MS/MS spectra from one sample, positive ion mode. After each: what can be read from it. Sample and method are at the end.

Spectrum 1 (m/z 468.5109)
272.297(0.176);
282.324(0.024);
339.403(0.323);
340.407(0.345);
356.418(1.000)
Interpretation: The ion is C31H66NO+. A better scan would help confirm this. Some main peaks are unassigned, so the spectrum may be mixed. It comes off at 4212 s.

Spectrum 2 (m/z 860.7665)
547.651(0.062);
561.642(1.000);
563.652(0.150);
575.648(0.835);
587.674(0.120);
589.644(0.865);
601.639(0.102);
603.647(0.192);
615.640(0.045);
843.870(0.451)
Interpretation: Ion formula probably C54H102NO6+. It comes off at 4213 s.

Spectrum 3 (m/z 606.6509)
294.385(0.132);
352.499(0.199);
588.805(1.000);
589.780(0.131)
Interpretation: Likely inorganic or metal-containing ion. A better scan would help confirm this. It comes off at 4214 s.

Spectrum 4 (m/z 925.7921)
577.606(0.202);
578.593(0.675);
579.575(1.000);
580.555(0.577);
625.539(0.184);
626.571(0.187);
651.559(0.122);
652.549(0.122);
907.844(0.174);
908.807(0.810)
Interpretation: Ion formula probably C58H105N2O6+. This ion alone may not settle the call. It comes off at 4216 s.
Assigned peaks: m/z 652.549 C39H74NO6+ | m/z 651.559 C43H73NO3+• | m/z 626.571 C38H76NO5+ | m/z 625.539 C38H73O6+ | m/z 579.575 C41H73N+•

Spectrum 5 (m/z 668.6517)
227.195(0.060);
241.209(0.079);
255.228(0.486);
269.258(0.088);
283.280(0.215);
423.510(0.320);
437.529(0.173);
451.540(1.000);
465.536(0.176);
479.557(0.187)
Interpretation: Ion formula probably C42H86NO4+. It comes off at 4217 s.

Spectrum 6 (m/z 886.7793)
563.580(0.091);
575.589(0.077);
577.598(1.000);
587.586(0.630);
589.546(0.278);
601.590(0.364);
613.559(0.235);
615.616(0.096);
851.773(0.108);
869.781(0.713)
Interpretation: Ion formula probably C56H104NO6+. It comes off at 4225 s.

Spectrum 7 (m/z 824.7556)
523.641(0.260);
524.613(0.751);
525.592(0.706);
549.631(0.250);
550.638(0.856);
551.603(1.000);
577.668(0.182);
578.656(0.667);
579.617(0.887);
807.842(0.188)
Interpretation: Ion formula probably C51H100NO6+. The selected precursor is its M+2 isotope peak. It comes off at 4226 s.

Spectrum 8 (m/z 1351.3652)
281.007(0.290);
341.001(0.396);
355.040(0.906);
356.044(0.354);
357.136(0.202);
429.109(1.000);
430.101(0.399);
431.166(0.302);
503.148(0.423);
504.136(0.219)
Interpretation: Likely siloxane background ion. A better scan would help confirm this. It comes off at 4226 s.

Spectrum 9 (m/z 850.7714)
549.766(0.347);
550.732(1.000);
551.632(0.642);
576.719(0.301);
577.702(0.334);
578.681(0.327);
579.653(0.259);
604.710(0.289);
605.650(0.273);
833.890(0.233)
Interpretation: Ion formula probably C53H102NO6+. The selected precursor is its M+2 isotope peak. It comes off at 4228 s.

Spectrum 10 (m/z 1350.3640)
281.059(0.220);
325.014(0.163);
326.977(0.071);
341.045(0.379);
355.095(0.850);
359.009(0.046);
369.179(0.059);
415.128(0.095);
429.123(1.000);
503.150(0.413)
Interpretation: Likely siloxane background ion. A better scan would help confirm this. It comes off at 4230 s.

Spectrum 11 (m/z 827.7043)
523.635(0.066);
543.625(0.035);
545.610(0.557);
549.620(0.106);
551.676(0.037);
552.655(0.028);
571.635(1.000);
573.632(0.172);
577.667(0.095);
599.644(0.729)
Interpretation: The ion is C51H96NaO6+. A better scan would help confirm this. It comes off at 4230 s.

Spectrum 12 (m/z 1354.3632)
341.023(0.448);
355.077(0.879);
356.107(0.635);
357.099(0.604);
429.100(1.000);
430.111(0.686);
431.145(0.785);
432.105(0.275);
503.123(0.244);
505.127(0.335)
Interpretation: Likely siloxane background ion. A better scan would help confirm this. It comes off at 4231 s.

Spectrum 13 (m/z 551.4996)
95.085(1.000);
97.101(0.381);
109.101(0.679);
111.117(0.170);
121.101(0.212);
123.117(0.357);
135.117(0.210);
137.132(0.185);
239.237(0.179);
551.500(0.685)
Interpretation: Ion formula probably C35H67O4+. Likely class: Glycerolipids. A better scan would help confirm this. It comes off at 4231 s.
Assigned peaks: m/z 551.500 C35H67O4+ (precursor) | m/z 239.237 C16H31O+ | m/z 137.132 C10H17+ | m/z 135.117 C10H15+ | m/z 123.117 C9H15+ | m/z 121.101 C9H13+ | m/z 111.117 C8H15+ | m/z 109.101 C8H13+ | m/z 97.101 C7H13+ | m/z 95.085 C7H11+

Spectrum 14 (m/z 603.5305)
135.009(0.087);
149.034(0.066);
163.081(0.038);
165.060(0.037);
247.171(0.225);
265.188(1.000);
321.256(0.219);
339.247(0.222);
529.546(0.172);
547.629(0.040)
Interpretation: The ion is C39H71O4+. A better scan would help confirm this. It comes off at 4233 s.

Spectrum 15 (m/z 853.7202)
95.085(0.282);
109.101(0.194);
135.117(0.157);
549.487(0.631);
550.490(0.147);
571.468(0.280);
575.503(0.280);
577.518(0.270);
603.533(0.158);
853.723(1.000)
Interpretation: Ion formula probably C53H98NaO6+. It comes off at 4234 s.
Assigned peaks: m/z 853.723 C53H98NaO6+ (precursor) | m/z 571.468 C35H64NaO4+ | m/z 135.117 C10H15+ | m/z 109.101 C8H13+ | m/z 95.085 C7H11+

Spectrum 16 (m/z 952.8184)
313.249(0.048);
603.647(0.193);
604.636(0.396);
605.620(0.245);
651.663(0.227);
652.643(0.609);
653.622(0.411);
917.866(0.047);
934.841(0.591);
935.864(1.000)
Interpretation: Ion formula probably C61H108NO6+. The selected precursor is its M+2 isotope peak. It comes off at 4238 s.

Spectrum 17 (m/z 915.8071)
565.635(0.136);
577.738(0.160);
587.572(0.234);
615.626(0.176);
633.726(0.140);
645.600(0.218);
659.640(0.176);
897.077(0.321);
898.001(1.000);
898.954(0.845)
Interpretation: Ion formula probably C57H107N2O6+. This ion alone may not settle the call. It comes off at 4239 s.

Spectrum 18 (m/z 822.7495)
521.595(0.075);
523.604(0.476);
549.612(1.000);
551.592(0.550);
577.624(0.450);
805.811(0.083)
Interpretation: Ion formula probably C51H100NO6+. A better scan would help confirm this. It comes off at 4240 s.

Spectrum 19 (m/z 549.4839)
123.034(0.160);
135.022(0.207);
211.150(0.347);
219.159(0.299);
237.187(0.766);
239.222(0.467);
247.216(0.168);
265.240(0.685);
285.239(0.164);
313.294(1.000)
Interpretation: The ion is C35H65O4+. A better scan would help confirm this. It comes off at 4241 s.

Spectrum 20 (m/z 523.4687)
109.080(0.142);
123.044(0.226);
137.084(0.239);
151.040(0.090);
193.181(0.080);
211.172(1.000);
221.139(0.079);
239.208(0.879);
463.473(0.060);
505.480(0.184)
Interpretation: The ion is C33H63O4+. A better scan would help confirm this. It comes off at 4242 s.

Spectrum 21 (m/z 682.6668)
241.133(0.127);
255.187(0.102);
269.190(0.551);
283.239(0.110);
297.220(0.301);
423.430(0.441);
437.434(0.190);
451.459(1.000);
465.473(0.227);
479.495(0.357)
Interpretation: Ion formula probably C43H88NO4+. A better scan would help confirm this. It comes off at 4243 s.

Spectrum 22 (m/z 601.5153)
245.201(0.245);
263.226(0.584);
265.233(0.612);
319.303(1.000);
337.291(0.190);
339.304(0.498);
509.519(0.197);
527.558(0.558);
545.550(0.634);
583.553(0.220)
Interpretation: Ion formula probably C39H69O4+. Some main peaks are unassigned, so the spectrum may be mixed. It comes off at 4245 s.

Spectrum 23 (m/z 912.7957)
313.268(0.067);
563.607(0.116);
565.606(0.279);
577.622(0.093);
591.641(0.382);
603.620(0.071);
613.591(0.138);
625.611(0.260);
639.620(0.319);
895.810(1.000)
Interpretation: Ion formula probably C58H106NO6+. A better scan would help confirm this. It comes off at 4247 s.

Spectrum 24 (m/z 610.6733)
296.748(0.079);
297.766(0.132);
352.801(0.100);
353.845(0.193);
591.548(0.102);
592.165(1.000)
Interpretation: Likely inorganic or metal-containing ion. It comes off at 4249 s.

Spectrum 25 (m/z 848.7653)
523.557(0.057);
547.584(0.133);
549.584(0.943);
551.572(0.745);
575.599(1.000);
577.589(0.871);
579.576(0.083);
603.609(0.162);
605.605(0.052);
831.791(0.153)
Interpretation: Ion formula probably C53H102NO6+. A better scan would help confirm this. It comes off at 4252 s.
Assigned peaks: m/z 603.609 C41H79O2+ | m/z 577.589 C39H77O2+

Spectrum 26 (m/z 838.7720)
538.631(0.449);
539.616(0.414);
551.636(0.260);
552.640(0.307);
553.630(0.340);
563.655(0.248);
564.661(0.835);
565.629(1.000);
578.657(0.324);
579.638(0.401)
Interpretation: Ion formula probably C52H102NO6+. The selected precursor is its M+2 isotope peak. It comes off at 4253 s.

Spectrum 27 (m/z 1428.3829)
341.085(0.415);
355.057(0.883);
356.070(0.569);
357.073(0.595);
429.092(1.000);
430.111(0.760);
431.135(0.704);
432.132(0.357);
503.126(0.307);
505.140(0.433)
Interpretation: Likely siloxane background ion. A better scan would help confirm this. It comes off at 4254 s.

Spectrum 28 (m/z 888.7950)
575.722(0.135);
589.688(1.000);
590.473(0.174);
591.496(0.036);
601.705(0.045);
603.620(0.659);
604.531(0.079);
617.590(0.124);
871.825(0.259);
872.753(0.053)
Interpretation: The ion is C56H106NO6+. A better scan would help confirm this. It comes off at 4255 s.

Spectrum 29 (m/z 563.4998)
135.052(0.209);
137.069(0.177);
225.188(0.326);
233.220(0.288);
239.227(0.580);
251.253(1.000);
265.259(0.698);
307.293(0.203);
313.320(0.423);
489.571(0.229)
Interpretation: Ion formula probably C36H67O4+. A better scan would help confirm this. It comes off at 4256 s.

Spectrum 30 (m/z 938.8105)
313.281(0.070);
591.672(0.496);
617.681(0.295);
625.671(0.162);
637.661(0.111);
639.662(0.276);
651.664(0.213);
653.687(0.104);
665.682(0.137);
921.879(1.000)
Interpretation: Ion formula probably C60H108NO6+. It comes off at 4257 s.

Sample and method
Sample origin: Homo sapiens
Acquired on: LTQ Orbitrap Velos
Study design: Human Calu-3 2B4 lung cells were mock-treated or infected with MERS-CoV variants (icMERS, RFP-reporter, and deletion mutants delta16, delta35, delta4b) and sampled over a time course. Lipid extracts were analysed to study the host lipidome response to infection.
Run details: treatment: MERS-CoV delta35 mutant infection; material: Calu-3 2B4 cells; time: 7 hours; method: lipidomics, positive mode
Title: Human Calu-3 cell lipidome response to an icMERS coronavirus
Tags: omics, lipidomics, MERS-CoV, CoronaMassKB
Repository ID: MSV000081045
